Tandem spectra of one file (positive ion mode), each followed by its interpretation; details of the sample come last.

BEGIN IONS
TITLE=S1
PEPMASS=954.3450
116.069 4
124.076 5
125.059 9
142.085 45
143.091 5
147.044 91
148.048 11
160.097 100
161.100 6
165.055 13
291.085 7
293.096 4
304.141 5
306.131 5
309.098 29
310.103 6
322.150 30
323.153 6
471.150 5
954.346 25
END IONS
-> Tentative composition C40H60NO25+. (p = 0.57). It comes off at 3.8 min.
Peak formulas, by exact mass: 124.076 C7H10NO+; 125.059 C7H9O2+; 142.085 C7H12NO2+; 147.044 C9H7O2+; 160.097 C7H14NO3+; 165.055 C9H9O3+; 291.085 C15H15O6+; 293.096 C22H13O+; 304.141 C13H22NO7+; 309.098 C15H17O7+; 322.150 C13H24NO8+; 471.150 C21H27O12+; 954.346 C40H60NO25+ precursor

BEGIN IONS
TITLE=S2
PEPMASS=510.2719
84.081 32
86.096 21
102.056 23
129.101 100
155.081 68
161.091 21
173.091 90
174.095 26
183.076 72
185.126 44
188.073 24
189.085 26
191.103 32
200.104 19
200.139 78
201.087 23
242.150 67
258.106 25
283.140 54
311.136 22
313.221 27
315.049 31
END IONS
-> Small ions: 161.091 C6H13N2O3+, 102.056 C4H8NO2+, 86.096 C5H12N+, 84.081 C5H10N+. Formula: undetermined. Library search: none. It comes off at 3.6 min.

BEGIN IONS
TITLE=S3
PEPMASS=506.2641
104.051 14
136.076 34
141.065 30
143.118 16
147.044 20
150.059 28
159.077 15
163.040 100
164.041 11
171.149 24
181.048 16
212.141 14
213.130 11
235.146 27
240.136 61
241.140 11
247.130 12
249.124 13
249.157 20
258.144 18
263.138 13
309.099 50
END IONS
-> Formula: undetermined. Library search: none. It comes off at 4.2 min.

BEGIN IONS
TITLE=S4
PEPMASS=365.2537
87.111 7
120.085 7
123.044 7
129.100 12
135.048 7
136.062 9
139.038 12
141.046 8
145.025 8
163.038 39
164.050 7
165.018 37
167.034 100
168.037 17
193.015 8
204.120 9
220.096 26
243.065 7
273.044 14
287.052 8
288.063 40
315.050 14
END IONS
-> Ion formula C19H33N4O3+; adduct and structure open. This scan alone may not settle the call. It comes off at 4.0 min.

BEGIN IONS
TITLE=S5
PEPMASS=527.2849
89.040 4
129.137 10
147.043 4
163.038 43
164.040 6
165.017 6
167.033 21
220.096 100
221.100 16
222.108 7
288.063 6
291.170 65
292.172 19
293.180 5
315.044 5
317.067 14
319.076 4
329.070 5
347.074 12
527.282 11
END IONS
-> C28H39N4O6+; most likely C28H38N4O6 as [M+H]+. No structure assigned. (p = 0.87). It comes off at 4.0 min.
Peak formulas, by exact mass: 147.043 C9H7O2+; 165.017 C8H5O4+; 167.033 C8H7O4+; 220.096 C12H14NO3+; 222.108 C7H16N3O5+; 291.170 C16H23N2O3+; 293.180 C11H25N4O5+; 527.282 C28H39N4O6+ precursor
Chance of each structure for C28H38N4O6 [M+H]+: O=C(C=Cc1ccc(O)c(O)c1)NCCCNCCCCNCCCNC(=O)C=Cc1ccc(O)c(O)c1: 0.47; NCCCN(CCCCN(CCCN)C(=O)C=Cc1ccc(O)c(O)c1)C(=O)C=Cc1ccc(O)c(O)c1: 0.17; something else: 0.36

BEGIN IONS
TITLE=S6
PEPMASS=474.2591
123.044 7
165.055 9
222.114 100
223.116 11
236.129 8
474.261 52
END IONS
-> [M+H]+ of C25H35N3O6, probably Di-dihydrocaffeoyl spermidine, O=C(CCc1ccc(O)c(O)c1)NCCCCNCCCNC(=O)CCc1ccc(O)c(O)c1. (p = 0.81). It comes off at 4.2 min.
Peak formulas, by exact mass: 123.044 C7H7O2+ from *Cc1ccc(O)c(O)c1; 165.055 C9H9O3+ from *C(=O)CCc1ccc(O)c(O)c1; 222.114 C12H16NO3+ from *CCCNC(=O)CCc1ccc(O)c(O)c1; 236.129 C13H18NO3+ from *CCCCNC(=O)CCc1ccc(O)c(O)c1; 474.261 C25H36N3O6+ precursor
Chance of each structure for C25H35N3O6 [M+H]+: Di-dihydrocaffeoyl spermidine, O=C(CCc1ccc(O)c(O)c1)NCCCCNCCCNC(=O)CCc1ccc(O)c(O)c1: 0.81; NCCCCN(CCCNC(=O)CCc1ccc(O)c(O)c1)C(=O)CCc1ccc(O)c(O)c1: 0.06; NCCCNCCCCN(C(=O)CCc1ccc(O)c(O)c1)C(=O)CCc1ccc(O)c(O)c1: 0.03; NCCCN(CCCCNC(=O)CCc1ccc(O)c(O)c1)C(=O)CCc1ccc(O)c(O)c1: 0.03; something else: 0.07

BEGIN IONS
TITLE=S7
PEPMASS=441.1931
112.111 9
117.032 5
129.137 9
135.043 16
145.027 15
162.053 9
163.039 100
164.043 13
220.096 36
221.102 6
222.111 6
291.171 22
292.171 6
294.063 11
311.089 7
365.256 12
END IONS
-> Small ions: 129.137 C7H17N2+, 112.111 C7H14N+. Formula: undetermined. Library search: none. It comes off at 4.0 min.

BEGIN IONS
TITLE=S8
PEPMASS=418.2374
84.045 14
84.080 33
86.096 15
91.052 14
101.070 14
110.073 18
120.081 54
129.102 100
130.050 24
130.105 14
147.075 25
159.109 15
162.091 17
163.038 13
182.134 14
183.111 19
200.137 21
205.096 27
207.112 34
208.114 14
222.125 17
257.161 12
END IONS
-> Small ions: 130.050 C5H8NO3+, 120.081 C8H10N+, 101.070 C4H9N2O+, 86.096 C5H12N+, 84.080 C5H10N+, 84.045 C4H6NO+. Formula: undetermined. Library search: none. It comes off at 4.1 min.

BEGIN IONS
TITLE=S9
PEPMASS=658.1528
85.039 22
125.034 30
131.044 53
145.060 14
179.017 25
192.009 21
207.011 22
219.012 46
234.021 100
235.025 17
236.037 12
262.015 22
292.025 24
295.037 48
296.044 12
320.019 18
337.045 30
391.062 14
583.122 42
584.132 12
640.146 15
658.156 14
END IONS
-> Tentative composition C26H32N3O15S+. (p = 0.59). It comes off at 3.9 min.
Peak formulas, by exact mass: 85.039 C3H5N2O+; 125.034 C5H5N2O2+; 131.044 C4H7N2O3+; 145.060 C5H9N2O3+; 583.122 C24H27N2O13S+; 584.132 C23H26N3O15+; 640.146 C26H30N3O14S+; 658.156 C26H32N3O15S+ precursor

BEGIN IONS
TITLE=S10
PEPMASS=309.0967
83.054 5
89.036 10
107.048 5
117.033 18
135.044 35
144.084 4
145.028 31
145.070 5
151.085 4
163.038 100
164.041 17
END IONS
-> Ion formula C15H17O7+; adduct and structure open. This scan alone may not settle the call. (p = 0.95). It comes off at 4.2 min.
Peak formulas, by exact mass: 107.048 C7H7O+; 117.033 C8H5O+; 135.044 C8H7O2+; 145.028 C9H5O2+; 163.038 C9H7O3+
Chance of each structure for C15H16O7 [M+H]+: O=C(C=Cc1ccc(O)c(O)c1)OC1CC(O)=CC(O)C1O: 0.09; C=CC(=O)OCC(O)COC(=O)C=Cc1ccc(O)c(O)c1: 0.03; something else: 0.88

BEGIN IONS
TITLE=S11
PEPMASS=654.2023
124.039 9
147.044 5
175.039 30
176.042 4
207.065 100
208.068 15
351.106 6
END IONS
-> Tentative composition C29H36NO16+. (p = 0.69). It comes off at 4.1 min.
Peak formulas, by exact mass: 124.039 C6H6NO2+; 147.044 C9H7O2+; 175.039 C10H7O3+; 207.065 C11H11O4+; 351.106 C17H19O8+

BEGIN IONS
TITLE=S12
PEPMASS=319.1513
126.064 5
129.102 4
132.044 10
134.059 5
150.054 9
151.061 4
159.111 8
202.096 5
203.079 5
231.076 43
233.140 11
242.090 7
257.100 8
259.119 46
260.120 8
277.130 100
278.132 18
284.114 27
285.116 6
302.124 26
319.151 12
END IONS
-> Losses from the precursor: NH3 to 302.124, H2O + NH3 to 284.114. Formula: undetermined. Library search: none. It comes off at 3.9 min.

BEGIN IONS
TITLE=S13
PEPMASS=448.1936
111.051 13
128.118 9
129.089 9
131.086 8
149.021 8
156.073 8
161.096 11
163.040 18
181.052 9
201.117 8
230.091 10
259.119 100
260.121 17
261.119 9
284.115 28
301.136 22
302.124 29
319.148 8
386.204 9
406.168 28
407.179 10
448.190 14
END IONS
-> Tentative composition C19H26N7O6+. This scan alone may not settle the call. (p = 0.52). It comes off at 3.9 min.
Peak formulas, by exact mass: 128.118 C6H14N3+; 131.086 C10H11+; 161.096 C11H13O+; 163.040 C9H7O3+; 230.091 C12H12N3O2+; 261.119 C9H17N4O5+; 302.124 C14H16N5O3+; 406.168 C18H24N5O6+; 448.190 C19H26N7O6+ precursor
Chance of each structure for C19H25N7O6 [M+H]+: NC1=NC2NCC(CNc3ccc(C(=O)NC(CCC(=O)O)C(=O)O)cc3)NC2C(=O)N1: 0.26; something else: 0.74

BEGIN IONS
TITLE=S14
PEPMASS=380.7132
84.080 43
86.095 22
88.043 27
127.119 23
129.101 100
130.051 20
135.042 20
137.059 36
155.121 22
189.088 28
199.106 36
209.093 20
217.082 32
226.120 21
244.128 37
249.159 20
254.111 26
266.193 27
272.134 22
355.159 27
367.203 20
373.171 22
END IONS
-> Small ions: 86.095 C5H12N+, 84.080 C5H10N+. Formula: undetermined. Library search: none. It comes off at 3.5 min.

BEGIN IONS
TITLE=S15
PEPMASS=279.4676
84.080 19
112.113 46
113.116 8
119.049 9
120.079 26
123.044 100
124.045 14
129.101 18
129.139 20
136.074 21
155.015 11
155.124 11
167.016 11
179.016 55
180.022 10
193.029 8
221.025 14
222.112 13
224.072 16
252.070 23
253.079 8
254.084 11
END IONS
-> Formula: undetermined. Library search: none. It comes off at 3.8 min.

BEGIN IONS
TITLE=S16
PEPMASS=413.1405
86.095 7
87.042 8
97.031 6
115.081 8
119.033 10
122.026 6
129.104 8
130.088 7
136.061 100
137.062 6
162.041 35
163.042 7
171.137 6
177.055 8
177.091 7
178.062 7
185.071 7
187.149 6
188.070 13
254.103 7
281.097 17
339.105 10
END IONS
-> Tentatively N6-Threonylcarbamoyladenosine, CC(O)C(NC(=O)Nc1ncnc2c1ncn2C1OC(CO)C(O)C1O)C(=O)O (C15H20N6O8, [M+H]+). (p = 0.51). It comes off at 4.0 min.
Peak formulas, by exact mass: 177.055 C10H9O3+; 177.091 C11H13O2+; 185.071 C11H9N2O+; 188.070 C11H10NO2+; 339.105 C12H15N6O6+
Chance of each structure for C15H20N6O8 [M+H]+: N6-Threonylcarbamoyladenosine, CC(O)C(NC(=O)Nc1ncnc2c1ncn2C1OC(CO)C(O)C1O)C(=O)O: 0.51; CC(O)C(NC(=O)Nc1ncnc2c1ncn2C1(CO)OCC(O)C1O)C(=O)O: 0.04; CC(O)C(NC(=O)Nc1nc2cncnc2n1C1OC(CO)C(O)C1O)C(=O)O: 0.03; something else: 0.42

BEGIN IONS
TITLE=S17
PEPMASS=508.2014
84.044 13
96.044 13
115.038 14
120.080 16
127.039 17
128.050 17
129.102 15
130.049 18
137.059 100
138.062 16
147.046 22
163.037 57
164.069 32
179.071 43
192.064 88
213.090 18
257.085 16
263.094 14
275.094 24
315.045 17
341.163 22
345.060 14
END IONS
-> Small ions: 128.050 C9H6N+, 84.044 C4H6NO+. Formula: undetermined. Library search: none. It comes off at 4.1 min.

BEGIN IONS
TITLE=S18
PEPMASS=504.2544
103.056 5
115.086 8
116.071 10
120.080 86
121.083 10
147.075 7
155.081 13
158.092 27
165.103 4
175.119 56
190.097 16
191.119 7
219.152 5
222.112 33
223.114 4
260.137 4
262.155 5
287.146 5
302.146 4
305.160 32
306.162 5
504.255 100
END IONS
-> C23H34N7O6+; most likely C23H33N7O6 as [M+H]+. No structure assigned. (p = 0.90). It comes off at 3.9 min.
Peak formulas, by exact mass: 115.086 C5H11N2O+; 116.071 C5H10NO2+; 120.080 C8H10N+; 155.081 C7H11N2O2+; 158.092 C6H12N3O2+; 165.103 C9H13N2O+; 175.119 C6H15N4O2+; 190.097 C10H12N3O+; 191.119 C11H15N2O+; 222.112 C12H16NO3+; 262.155 C14H20N3O2+; 287.146 C10H19N6O4+; 302.146 C11H20N5O5+; 305.160 C15H21N4O3+; 504.255 C23H34N7O6+ precursor
Chance of each structure for C23H33N7O6 [M+H]+: CC(NC(=O)C1CCC(=O)N1)C(=O)NC(Cc1ccccc1)C(=O)NC(CCCNC(=N)N)C(=O)O (in silico): 0.22; something else: 0.78

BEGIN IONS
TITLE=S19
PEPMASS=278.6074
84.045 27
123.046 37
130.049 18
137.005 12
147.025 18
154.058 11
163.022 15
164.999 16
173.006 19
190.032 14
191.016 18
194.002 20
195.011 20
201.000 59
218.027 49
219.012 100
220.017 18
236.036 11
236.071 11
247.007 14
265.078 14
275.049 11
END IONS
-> Formula: undetermined. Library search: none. It comes off at 3.6 min.

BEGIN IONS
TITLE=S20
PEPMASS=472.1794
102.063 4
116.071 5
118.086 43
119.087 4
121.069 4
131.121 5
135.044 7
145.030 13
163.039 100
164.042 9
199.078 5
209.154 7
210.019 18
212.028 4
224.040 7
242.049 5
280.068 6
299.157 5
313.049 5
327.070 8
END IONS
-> Tentative composition C21H30NO11+. (p = 0.53). It comes off at 3.9 min.
Peak formulas, by exact mass: 135.044 C8H7O2+; 163.039 C9H7O3+; 209.154 C13H21O2+; 224.040 C6H10NO8+; 242.049 C6H12NO9+; 280.068 C9H14NO9+; 327.070 C14H15O9+

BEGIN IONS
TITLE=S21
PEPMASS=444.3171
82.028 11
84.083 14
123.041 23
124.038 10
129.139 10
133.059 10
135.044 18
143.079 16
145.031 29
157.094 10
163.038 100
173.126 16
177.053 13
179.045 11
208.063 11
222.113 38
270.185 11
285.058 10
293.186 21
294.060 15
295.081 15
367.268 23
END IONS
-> C21H42N5O5+; most likely C21H41N5O5 as [M+H]+. No structure assigned. This scan alone may not settle the call. (p = 0.75). It comes off at 4.0 min.
Peak formulas, by exact mass: 123.041 C2H7N2O4+; 129.139 C7H17N2+; 135.044 C8H7O2+; 163.038 C9H7O3+; 179.045 C8H7N2O3+; 222.113 C12H16NO3+; 270.185 C18H24NO+; 367.268 C19H35N4O3+

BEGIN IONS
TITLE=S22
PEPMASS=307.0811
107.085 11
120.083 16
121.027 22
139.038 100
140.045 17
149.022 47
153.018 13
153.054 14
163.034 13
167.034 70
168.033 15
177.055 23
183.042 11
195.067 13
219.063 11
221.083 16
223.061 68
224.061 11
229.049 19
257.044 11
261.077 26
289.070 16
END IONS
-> Losses from the precursor: H2O to 289.070. Formula: undetermined. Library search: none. It comes off at 3.8 min.

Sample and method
Organism or sample type: Solanum tuberosum
Acquired on: maXis Impact
Material: potato tuber
Method: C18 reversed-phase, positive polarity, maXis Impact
Flesh color: Purple
Strain: Purple Majesty
Treatment: Microwaved
Dataset: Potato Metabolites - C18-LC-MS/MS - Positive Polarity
Tags: Potato metabolites
